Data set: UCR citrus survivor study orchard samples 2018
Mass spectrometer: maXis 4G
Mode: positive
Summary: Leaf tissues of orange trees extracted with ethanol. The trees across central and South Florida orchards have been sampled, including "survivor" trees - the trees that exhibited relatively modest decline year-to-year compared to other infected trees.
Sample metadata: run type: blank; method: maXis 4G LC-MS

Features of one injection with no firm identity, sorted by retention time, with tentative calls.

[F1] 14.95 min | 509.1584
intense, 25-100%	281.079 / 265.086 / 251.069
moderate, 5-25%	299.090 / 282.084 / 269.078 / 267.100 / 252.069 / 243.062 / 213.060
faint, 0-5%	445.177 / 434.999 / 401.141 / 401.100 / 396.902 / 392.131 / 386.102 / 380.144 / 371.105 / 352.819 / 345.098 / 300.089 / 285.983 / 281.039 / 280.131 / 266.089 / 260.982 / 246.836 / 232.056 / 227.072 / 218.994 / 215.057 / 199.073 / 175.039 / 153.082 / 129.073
Likely formula C29H26O7 ([M+Na]+, ion C29H26NaO7+). This scan alone may not settle the call. Confidence 0.81.
Peak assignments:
m/z 243.062 C12H12NaO4+
m/z 265.086 C17H13O3+
m/z 267.100 C15H16NaO3+
m/z 269.078 C14H14NaO4+

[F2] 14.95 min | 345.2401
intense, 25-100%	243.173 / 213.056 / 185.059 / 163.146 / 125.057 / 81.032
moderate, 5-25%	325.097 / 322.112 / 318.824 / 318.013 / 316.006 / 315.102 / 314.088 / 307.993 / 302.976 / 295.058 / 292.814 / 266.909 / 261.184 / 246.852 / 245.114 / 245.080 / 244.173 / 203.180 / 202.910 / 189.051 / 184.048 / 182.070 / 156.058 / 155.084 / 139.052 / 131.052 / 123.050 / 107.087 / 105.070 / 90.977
Tentative composition C20H34NaO3+.

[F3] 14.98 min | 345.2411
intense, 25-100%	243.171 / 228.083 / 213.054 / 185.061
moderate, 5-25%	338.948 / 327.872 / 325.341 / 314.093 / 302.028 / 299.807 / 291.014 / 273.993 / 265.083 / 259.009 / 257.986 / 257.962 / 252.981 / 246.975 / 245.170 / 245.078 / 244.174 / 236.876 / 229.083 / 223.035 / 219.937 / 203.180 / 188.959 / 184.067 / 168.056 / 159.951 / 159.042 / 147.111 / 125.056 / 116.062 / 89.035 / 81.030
Tentative composition C22H33O3+. This scan alone may not settle the call. Some main peaks are unassigned, so the spectrum may be mixed.
